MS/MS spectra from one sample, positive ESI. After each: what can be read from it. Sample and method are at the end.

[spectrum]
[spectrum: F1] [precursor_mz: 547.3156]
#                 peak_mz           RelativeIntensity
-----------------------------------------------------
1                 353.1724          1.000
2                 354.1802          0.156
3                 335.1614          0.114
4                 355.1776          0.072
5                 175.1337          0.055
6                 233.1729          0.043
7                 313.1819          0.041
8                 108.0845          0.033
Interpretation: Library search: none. Tentative formulas, best first: C31H48O6P+, score 0.13. Elutes at 9.4 min.

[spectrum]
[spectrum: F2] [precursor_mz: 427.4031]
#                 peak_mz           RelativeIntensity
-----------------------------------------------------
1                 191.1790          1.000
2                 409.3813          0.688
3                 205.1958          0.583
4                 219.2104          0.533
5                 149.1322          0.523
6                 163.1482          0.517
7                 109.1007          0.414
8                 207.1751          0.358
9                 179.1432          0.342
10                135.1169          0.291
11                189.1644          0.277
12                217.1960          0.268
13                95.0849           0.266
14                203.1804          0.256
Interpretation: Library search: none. No formula scored well. Elutes at 10.7 min.

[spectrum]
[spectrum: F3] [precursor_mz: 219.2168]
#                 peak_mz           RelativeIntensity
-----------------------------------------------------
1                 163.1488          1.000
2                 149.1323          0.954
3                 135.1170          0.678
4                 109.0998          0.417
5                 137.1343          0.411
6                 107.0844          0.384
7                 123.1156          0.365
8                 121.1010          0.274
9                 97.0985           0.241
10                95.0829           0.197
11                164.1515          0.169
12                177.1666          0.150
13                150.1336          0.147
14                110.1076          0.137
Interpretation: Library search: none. No formula scored well. Elutes at 10.7 min.

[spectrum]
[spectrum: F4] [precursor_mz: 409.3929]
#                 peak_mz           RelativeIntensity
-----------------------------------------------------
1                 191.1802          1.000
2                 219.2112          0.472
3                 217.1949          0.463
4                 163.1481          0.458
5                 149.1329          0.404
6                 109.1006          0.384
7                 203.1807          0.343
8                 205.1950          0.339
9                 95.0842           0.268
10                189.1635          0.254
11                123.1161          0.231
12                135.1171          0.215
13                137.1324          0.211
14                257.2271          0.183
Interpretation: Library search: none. No formula scored well. Fragments with one fitting formula: 149.1329 C11H17+, 135.1171 C10H15+. Elutes at 10.8 min.

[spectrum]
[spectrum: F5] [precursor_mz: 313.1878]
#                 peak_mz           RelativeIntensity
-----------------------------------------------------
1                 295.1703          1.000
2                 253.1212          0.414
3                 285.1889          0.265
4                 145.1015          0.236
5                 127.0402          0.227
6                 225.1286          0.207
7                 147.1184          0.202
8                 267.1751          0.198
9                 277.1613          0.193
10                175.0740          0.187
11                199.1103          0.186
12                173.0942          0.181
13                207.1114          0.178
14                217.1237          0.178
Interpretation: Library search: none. No formula scored well. Elutes at 10.6 min.

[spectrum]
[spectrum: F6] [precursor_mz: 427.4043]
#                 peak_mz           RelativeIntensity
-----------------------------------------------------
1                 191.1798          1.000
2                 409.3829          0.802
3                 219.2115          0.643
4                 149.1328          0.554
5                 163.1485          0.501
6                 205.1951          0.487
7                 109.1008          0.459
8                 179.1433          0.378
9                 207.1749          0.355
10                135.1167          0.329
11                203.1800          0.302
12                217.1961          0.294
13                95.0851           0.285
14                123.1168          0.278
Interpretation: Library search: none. No formula scored well. Fragments with one fitting formula: 163.1485 C12H19+, 149.1328 C11H17+. Elutes at 10.8 min.

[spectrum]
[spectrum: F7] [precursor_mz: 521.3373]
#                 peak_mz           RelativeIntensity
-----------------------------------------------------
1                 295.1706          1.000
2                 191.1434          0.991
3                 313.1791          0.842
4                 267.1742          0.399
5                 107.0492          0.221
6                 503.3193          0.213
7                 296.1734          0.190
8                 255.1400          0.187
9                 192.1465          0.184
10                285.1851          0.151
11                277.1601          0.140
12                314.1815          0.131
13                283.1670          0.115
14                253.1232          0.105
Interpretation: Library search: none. No formula scored well. Elutes at 10.2 min.

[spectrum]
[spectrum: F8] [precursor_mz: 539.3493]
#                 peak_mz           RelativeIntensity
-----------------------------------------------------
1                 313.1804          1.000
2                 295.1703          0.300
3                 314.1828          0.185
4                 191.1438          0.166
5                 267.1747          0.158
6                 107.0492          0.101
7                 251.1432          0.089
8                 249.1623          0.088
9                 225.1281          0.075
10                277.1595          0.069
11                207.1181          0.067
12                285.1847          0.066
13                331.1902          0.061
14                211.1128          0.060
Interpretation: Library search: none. Tentative formulas, best first: C30H52O6P+, score 0.40; C29H51N2O5S+, score 0.09; C32H47N2O5+, score 0.08. Elutes at 10.4 min.

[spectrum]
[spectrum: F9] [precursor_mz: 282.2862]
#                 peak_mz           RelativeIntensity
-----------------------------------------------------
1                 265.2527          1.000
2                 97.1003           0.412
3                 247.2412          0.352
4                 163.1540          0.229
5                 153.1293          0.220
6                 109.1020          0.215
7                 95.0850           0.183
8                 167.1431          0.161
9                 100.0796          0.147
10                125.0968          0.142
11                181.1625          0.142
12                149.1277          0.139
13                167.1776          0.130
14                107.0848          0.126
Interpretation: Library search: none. No formula scored well. Fragments with one fitting formula: 167.1776 C12H23+, 97.1003 C7H13+. Elutes at 8.4 min.

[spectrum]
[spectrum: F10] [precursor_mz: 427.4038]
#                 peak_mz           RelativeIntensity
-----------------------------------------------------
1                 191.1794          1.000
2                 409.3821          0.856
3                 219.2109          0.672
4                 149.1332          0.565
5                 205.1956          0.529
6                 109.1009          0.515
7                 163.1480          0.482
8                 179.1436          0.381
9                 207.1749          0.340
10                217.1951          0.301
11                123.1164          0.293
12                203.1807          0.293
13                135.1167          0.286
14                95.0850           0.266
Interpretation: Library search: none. No formula scored well. Fragments with one fitting formula: 149.1332 C11H17+. Elutes at 10.7 min.

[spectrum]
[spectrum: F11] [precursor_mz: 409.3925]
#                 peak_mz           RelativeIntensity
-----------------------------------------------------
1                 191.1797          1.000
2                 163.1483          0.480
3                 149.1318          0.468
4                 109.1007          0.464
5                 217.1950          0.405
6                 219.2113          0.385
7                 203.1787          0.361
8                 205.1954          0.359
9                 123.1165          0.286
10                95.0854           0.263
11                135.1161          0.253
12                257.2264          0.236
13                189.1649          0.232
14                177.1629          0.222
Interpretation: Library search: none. No formula scored well. Elutes at 10.7 min.

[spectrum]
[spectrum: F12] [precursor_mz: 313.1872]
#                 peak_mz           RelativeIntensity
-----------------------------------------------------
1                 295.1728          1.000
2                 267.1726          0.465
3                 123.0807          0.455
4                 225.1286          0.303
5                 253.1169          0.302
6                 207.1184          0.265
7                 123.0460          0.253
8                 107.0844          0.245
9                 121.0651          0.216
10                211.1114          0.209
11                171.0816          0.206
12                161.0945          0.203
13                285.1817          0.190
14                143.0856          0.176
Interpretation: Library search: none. Tentative formulas, best first: C14H25N4O4+, score 0.19. Elutes at 10.3 min.

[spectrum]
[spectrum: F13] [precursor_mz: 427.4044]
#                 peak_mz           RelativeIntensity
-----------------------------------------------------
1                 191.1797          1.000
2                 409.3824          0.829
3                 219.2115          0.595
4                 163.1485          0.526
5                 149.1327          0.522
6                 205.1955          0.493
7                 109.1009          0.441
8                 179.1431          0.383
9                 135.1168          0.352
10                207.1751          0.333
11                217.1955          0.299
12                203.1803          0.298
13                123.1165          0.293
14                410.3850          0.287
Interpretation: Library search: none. No formula scored well. Fragments with one fitting formula: 163.1485 C12H19+, 149.1327 C11H17+. Elutes at 10.7 min.

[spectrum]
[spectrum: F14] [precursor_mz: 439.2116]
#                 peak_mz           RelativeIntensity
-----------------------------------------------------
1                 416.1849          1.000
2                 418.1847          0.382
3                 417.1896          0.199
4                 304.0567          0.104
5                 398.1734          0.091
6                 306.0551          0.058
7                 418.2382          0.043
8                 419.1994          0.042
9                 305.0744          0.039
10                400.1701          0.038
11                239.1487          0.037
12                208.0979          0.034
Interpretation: Tentative composition C24H32NaO6+. This ion alone may not settle the call. Elutes at 8.3 min.

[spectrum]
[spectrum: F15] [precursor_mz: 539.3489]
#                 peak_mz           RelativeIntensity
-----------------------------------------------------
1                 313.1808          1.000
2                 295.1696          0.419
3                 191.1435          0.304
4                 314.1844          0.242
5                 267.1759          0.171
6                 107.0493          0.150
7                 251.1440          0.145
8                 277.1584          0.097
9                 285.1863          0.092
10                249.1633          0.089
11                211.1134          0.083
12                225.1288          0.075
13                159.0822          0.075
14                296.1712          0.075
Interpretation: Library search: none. Tentative formulas, best first: C32H47N2O5+, score 0.09. Elutes at 10.1 min.

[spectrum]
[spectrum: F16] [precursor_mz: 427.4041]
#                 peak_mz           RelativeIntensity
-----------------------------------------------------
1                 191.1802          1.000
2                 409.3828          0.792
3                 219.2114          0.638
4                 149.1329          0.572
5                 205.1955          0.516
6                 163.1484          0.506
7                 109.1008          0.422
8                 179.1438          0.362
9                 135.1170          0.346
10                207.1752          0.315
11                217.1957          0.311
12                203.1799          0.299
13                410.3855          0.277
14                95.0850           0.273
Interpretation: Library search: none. No formula scored well. Fragments with one fitting formula: 163.1484 C12H19+, 149.1329 C11H17+. Elutes at 10.7 min.

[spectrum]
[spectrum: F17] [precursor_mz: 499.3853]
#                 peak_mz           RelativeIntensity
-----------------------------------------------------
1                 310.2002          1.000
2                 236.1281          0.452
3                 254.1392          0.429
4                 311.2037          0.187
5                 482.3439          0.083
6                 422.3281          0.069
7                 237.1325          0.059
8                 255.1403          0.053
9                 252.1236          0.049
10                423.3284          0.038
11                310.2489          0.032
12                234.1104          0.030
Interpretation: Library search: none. Tentative formulas, best first: C26H51N4O5+, score 0.09. Elutes at 10.0 min.

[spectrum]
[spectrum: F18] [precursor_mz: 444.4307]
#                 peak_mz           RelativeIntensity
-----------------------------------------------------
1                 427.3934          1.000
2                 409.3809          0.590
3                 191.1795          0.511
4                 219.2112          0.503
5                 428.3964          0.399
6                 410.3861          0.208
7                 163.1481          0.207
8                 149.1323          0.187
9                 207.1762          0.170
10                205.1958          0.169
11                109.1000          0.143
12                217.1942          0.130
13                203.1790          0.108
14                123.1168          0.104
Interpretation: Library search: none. No formula scored well. Elutes at 10.7 min.

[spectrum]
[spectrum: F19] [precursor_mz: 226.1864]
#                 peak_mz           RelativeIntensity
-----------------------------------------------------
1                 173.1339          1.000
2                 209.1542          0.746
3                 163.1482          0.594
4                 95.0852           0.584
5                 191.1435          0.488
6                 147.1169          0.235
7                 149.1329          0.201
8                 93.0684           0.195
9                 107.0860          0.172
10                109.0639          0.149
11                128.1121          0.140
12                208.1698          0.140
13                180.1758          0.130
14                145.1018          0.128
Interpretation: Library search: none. No formula scored well. Elutes at 9.9 min.

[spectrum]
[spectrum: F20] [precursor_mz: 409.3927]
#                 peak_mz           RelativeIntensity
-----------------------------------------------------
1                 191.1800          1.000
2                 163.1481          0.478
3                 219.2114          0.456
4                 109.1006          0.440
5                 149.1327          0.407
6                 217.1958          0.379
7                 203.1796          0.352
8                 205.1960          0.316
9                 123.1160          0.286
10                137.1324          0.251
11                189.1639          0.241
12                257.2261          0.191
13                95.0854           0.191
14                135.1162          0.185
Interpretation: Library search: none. No formula scored well. Fragments with one fitting formula: 149.1327 C11H17+. Elutes at 10.8 min.

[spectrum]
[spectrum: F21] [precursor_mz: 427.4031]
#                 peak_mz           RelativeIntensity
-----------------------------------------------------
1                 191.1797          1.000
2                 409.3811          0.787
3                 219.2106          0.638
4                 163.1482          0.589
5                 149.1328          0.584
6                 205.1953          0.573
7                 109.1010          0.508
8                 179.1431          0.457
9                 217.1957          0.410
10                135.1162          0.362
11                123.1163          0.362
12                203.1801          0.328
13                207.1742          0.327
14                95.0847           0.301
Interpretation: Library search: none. No formula scored well. Fragments with one fitting formula: 149.1328 C11H17+. Elutes at 10.7 min.

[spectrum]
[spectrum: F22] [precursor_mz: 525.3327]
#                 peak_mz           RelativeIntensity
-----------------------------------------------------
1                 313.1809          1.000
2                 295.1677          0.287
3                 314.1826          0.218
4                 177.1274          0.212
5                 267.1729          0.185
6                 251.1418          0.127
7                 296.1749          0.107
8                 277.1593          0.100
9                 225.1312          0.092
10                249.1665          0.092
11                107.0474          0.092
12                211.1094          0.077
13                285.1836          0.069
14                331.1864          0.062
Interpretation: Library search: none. Tentative formulas, best first: C31H45N2O5+, score 0.10. Elutes at 9.1 min.

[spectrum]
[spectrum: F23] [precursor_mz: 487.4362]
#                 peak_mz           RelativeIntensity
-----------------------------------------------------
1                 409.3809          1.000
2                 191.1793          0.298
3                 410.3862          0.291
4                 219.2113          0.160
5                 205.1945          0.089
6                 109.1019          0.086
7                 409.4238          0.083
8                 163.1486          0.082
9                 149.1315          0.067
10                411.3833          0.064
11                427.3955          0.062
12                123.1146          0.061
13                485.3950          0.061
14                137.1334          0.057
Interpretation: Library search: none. Tentative formulas, best first: C30H55N4O+, score 0.12. Fragments with one fitting formula: 163.1486 C12H19+, 137.1334 C10H17+, 109.1019 C8H13+. Elutes at 10.7 min.

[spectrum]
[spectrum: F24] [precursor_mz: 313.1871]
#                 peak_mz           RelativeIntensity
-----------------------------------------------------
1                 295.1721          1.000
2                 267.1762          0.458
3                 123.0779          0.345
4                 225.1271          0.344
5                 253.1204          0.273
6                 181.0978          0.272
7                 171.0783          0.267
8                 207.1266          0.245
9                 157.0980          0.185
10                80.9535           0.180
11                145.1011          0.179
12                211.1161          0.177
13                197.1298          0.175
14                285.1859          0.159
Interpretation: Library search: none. No formula scored well. Elutes at 8.9 min.

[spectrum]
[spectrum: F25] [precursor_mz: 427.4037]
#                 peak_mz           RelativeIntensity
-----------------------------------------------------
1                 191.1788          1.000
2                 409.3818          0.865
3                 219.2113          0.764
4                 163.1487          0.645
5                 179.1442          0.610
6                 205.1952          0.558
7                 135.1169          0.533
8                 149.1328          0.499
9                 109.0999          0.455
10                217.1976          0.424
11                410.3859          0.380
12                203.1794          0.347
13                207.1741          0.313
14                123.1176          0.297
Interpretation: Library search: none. No formula scored well. Fragments with one fitting formula: 163.1487 C12H19+, 149.1328 C11H17+, 123.1176 C9H15+. Elutes at 10.7 min.

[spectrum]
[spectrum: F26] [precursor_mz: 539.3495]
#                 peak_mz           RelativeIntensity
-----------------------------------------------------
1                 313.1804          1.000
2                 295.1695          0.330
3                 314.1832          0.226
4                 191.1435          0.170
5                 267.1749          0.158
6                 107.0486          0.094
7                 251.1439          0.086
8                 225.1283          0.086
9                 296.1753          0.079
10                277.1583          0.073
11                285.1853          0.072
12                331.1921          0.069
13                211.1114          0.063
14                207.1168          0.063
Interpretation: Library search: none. Tentative formulas, best first: C30H52O6P+, score 0.38; C29H51N2O5S+, score 0.09. Elutes at 10.4 min.

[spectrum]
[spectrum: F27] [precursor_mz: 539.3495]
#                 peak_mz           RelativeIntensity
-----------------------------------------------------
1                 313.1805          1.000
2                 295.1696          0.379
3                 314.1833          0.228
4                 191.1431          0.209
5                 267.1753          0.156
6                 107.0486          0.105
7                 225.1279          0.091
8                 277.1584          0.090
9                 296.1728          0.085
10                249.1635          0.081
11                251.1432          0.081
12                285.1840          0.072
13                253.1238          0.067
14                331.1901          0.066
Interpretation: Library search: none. Tentative formulas, best first: C29H51N2O5S+, score 0.09. Elutes at 10.5 min.

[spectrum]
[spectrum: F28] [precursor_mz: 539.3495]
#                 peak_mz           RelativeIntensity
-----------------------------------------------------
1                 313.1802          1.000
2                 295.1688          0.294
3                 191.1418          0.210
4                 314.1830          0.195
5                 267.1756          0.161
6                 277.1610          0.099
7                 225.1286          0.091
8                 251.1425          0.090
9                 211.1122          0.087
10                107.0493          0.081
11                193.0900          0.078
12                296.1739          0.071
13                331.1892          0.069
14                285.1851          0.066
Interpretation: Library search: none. Tentative formulas, best first: C29H51N2O5S+, score 0.12. Elutes at 10.4 min.

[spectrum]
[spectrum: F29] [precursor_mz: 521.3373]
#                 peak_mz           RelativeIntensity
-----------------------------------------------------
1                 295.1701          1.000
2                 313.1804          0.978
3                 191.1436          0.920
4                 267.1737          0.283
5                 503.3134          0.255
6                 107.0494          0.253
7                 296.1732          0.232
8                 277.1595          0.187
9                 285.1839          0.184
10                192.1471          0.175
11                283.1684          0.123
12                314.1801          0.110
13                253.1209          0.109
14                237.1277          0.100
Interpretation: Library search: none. Tentative formulas, best first: C32H45N2O4+, score 0.46. Elutes at 10.2 min.

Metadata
Organism: Euphorbia horrida
Instrument: Maxis II q-TOF
Study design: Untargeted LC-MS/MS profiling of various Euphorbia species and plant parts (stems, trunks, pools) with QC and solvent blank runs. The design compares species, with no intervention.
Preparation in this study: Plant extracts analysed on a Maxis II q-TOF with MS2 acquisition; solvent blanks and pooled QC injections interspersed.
Material: stem
Data set: Various plant parts
Repository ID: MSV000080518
